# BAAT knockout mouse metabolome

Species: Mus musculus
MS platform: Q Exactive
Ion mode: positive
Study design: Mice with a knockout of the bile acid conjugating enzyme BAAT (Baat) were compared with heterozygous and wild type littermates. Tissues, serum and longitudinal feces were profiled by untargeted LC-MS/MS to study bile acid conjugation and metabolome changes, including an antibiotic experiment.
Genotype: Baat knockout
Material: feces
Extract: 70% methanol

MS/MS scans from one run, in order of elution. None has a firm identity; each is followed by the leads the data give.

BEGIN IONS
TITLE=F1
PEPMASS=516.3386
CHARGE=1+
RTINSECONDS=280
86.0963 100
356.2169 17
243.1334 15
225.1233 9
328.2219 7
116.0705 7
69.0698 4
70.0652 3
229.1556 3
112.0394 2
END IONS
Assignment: Ion C24H46N5O7+, likely [M+H]+ of C24H45N5O7; structure open. This scan alone may not settle the call.
Annotated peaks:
69.0698 = C5H9+
86.0963 = C5H12N+
116.0705 = C5H10NO2+
225.1233 = C11H17N2O3+
243.1334 = C11H19N2O4+
328.2219 = C16H30N3O4+ (C8H16N2O3 lost)
356.2169 = C17H30N3O5+ (C7H16N2O2 lost)

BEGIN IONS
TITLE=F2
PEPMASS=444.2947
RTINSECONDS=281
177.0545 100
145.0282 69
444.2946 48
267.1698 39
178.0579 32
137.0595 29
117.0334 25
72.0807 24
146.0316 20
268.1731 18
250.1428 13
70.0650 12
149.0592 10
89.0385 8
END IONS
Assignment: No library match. No confident formula. Fragments with one fitting formula: 89.0385 C7H5+, 72.0807 C4H10N+, 70.0650 C4H8N+.

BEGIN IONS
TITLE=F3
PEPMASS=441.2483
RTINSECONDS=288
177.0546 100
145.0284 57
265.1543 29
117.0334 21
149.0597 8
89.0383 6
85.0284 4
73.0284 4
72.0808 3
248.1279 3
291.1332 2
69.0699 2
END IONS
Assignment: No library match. Candidate ion formulas, none certain: C24H33N4O4+ (score 0.15, explains 100%). Fragments with one fitting formula: 89.0383 C7H5+.

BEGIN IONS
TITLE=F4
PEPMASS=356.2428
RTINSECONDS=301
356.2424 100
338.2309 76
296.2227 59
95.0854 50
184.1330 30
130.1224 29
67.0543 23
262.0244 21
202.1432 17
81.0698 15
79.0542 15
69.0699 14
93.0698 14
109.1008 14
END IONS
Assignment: Best ion formula, uncertain: C19H34NO5+.
Annotated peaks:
67.0543 = C5H7+
69.0699 = C5H9+
79.0542 = C6H7+
81.0698 = C6H9+
93.0698 = C7H9+
95.0854 = C7H11+
109.1008 = C8H13+
130.1224 = C7H16NO+
184.1330 = C10H18NO2+ (C9H16O3 lost)
202.1432 = C10H20NO3+ (C9H14O2 lost)
296.2227 = C17H30NO3+ (C2H4O2 lost)
356.2424 = precursor

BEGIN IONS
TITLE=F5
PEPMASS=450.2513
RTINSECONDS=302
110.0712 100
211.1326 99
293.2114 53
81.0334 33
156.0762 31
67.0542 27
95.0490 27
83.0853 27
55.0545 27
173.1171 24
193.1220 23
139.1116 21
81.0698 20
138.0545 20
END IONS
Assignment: Ion C21H40NO7S+, likely [M+H]+ of C21H39NO7S; structure open. This scan alone may not settle the call.
Annotated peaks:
55.0545 = C4H7+
67.0542 = C5H7+
81.0334 = C5H5O+
81.0698 = C6H9+
83.0853 = C6H11+
95.0490 = C6H7O+
138.0545 = C7H8NO2+
139.1116 = C9H15O+
173.1171 = C9H17O3+
193.1220 = C12H17O2+
211.1326 = C12H19O3+
293.2114 = C18H29O3+ (C3H11NO4S lost)

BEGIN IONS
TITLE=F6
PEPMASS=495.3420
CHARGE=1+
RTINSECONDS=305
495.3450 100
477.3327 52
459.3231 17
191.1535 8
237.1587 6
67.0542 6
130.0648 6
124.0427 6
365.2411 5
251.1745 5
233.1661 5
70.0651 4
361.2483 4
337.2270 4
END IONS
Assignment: Best ion formula, uncertain: C27H47N2O6+.
Annotated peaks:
67.0542 = C5H7+
70.0651 = C4H8N+
130.0648 = C9H8N+
191.1535 = C12H19N2+
237.1587 = C13H21N2O2+
251.1745 = C14H23N2O2+
361.2483 = C21H33N2O3+ (C6H14O3 lost)
477.3327 = C27H45N2O5+ (H2O lost)
495.3450 = precursor

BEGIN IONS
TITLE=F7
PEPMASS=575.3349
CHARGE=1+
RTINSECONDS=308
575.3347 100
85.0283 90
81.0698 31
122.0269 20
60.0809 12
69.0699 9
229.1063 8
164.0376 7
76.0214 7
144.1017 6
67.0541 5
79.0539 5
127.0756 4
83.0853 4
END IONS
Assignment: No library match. Candidate ion formulas, none certain: C28H51N2O8S+ (score 0.11, explains 100%). Fragments with one fitting formula: 144.1017 C7H14NO2+, 85.0283 C4H5O2+, 81.0698 C6H9+, 79.0539 C6H7+, 69.0699 C5H9+, 67.0541 C5H7+, 60.0809 C3H10N+. Often a marker: 85.0283 (the acylcarnitine marker); isomers are possible.

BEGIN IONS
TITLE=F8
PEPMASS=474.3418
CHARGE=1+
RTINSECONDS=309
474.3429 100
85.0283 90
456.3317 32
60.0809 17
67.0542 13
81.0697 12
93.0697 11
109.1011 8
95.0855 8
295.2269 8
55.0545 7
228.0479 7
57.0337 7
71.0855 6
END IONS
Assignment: Tentatively the lipid CAR 18:1;O3 (C25H47NO7, [M+H]+).
Annotated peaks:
55.0545 = C4H7+
57.0337 = C3H5O+
60.0809 = C3H10N+
67.0542 = C5H7+
71.0855 = C5H11+
81.0697 = C6H9+
85.0283 = C4H5O2+
93.0697 = C7H9+
95.0855 = C7H11+
109.1011 = C8H13+
295.2269 = C18H31O3+ (C7H17NO4 lost)
456.3317 = C25H46NO6+ (H2O lost)
474.3429 = precursor

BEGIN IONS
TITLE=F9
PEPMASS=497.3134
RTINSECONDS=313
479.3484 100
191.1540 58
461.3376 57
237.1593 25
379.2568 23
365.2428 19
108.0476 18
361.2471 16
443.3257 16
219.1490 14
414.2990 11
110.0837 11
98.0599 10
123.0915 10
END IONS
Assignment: Best ion formula, uncertain: C27H46NO5S+. The selected precursor is its M+1 isotope peak.

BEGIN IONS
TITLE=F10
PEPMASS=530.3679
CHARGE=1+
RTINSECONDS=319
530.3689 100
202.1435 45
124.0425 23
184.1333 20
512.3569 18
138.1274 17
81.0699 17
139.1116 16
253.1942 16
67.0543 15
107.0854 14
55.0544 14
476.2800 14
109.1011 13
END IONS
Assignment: Best ion formula, uncertain: C28H52NO8+.
Annotated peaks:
55.0544 = C4H7+
67.0543 = C5H7+
81.0699 = C6H9+
107.0854 = C8H11+
109.1011 = C8H13+
138.1274 = C9H16N+
139.1116 = C9H15O+
184.1333 = C10H18NO2+
202.1435 = C10H20NO3+
253.1942 = C19H25+
512.3569 = C28H50NO7+ (H2O lost)
530.3689 = precursor

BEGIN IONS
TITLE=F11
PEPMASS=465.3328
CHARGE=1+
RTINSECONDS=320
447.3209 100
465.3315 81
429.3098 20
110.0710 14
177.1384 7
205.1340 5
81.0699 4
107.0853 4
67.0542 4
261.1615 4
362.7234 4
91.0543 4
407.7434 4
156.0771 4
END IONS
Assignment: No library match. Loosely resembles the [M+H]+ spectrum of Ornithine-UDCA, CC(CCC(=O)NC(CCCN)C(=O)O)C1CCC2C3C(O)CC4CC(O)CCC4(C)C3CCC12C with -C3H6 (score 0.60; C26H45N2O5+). Candidate ion formulas, none certain: C26H45N2O5+ (score 0.51, explains 71%). Top candidate: [M+H]+ of C26H44N2O5. If C26H45N2O5+: main product ions: 447.3209 C26H43N2O4+, 429.3098 C26H41N2O3+, 205.1340 C12H17N2O+, 177.1384 C11H17N2+, 81.0699 C6H9+.

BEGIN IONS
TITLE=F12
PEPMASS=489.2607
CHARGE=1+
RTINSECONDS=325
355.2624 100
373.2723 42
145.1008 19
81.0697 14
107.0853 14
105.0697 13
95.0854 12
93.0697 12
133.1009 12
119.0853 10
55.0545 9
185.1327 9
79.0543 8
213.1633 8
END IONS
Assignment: Best ion formula, uncertain: C24H42O8P+.

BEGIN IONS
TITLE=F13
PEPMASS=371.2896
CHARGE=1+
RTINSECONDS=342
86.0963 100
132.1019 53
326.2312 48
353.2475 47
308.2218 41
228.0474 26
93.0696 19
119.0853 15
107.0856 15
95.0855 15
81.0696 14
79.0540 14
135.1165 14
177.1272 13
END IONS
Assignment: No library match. Candidate ion formulas, none certain: C20H39N2O4+ (score 0.56, explains 84%). Top candidate: [M+H]+ of C20H38N2O4. If C20H39N2O4+: peaks explained: 326.2312 C18H32NO4+, 308.2218 C18H30NO3+, 177.1272 C12H17O+, 135.1165 C10H15+, 132.1019 C6H14NO2+, 119.0853 C9H11+, 107.0856 C8H11+, 95.0855 C7H11+, 93.0696 C7H9+, 86.0963 C5H12N+, 81.0696 C6H9+, 79.0540 C6H7+. Neutral losses: C2H7N to 326.2312.

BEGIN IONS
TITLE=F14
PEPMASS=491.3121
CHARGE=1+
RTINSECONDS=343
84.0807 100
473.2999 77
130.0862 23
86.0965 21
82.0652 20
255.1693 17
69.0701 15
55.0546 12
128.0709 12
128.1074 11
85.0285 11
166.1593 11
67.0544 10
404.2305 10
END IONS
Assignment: Best ion formula, uncertain: C27H43N2O6+.
Annotated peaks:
55.0546 = C4H7+
67.0544 = C5H7+
69.0701 = C5H9+
82.0652 = C5H8N+
84.0807 = C5H10N+
85.0285 = C4H5O2+
86.0965 = C5H12N+
128.0709 = C6H10NO2+
128.1074 = C7H14NO+
130.0862 = C6H12NO2+
166.1593 = C11H20N+
255.1693 = C13H23N2O3+
404.2305 = C22H32N2O5+•
473.2999 = C27H41N2O5+ (H2O lost)

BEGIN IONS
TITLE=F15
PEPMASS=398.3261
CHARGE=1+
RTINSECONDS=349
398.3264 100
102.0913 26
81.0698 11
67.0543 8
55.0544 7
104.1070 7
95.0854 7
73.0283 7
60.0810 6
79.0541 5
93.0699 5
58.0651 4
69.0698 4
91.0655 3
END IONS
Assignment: Best ion formula, uncertain: C23H44NO4+.
Annotated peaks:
55.0544 = C4H7+
58.0651 = C3H8N+
60.0810 = C3H10N+
67.0543 = C5H7+
69.0698 = C5H9+
73.0283 = C3H5O2+
79.0541 = C6H7+
81.0698 = C6H9+
93.0699 = C7H9+
95.0854 = C7H11+
102.0913 = C5H12NO+
104.1070 = C5H14NO+
398.3264 = precursor

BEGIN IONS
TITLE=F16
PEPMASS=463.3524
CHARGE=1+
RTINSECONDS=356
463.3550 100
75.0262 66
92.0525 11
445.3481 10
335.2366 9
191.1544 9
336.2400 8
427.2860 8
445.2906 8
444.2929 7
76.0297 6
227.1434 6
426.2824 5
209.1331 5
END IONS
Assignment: Composition C27H47N2O4+; not identified further. This scan alone may not settle the call.

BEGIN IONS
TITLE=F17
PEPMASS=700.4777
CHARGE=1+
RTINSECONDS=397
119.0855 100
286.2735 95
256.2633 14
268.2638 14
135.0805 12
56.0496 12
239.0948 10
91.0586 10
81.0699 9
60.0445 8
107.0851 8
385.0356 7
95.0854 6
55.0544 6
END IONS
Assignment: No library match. Candidate ion formulas, none certain: C41H66NO8+ (score 0.86, explains 87%). Top candidate: [M+H]+ of C41H65NO8. If C41H66NO8+: fragment formulas: 286.2735 C17H36NO2+, 268.2638 C17H34NO+, 256.2633 C16H34NO+, 135.0805 C9H11O+, 119.0855 C9H11+, 107.0851 C8H11+, 95.0854 C7H11+, 81.0699 C6H9+, 60.0445 C2H6NO+, 56.0496 C3H6N+, 55.0544 C4H7+.

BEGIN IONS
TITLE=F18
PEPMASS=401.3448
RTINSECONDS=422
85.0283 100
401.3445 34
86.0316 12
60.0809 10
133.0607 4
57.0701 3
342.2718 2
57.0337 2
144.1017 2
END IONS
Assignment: Composition C23H46NO4+; not identified further. Likely class: Fatty Acyls. The selected precursor is its M+1 isotope peak.

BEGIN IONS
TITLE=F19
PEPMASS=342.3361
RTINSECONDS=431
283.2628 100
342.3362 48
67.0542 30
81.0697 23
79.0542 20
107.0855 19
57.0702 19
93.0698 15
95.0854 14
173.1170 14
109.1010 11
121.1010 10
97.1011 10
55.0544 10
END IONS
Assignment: Best ion formula, uncertain: C21H44NO2+.
Annotated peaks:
55.0544 = C4H7+
57.0702 = C4H9+
67.0542 = C5H7+
79.0542 = C6H7+
81.0697 = C6H9+
93.0698 = C7H9+
95.0854 = C7H11+
97.1011 = C7H13+
107.0855 = C8H11+
109.1010 = C8H13+
121.1010 = C9H13+
283.2628 = C18H35O2+ (C3H9N lost)
342.3362 = precursor

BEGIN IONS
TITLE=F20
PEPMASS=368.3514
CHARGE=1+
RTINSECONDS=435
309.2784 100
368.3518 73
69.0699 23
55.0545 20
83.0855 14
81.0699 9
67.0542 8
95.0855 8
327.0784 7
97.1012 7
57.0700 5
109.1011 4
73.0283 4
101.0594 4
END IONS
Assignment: Tentatively the lipid FA 18:1 ester of choline (C23H46NO2, [M]+).
Annotated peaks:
55.0545 = C4H7+
57.0700 = C4H9+
67.0542 = C5H7+
69.0699 = C5H9+
73.0283 = C3H5O2+
81.0699 = C6H9+
83.0855 = C6H11+
95.0855 = C7H11+
97.1012 = C7H13+
101.0594 = C5H9O2+
109.1011 = C8H13+
309.2784 = C20H37O2+ (C3H9N lost)
368.3518 = precursor
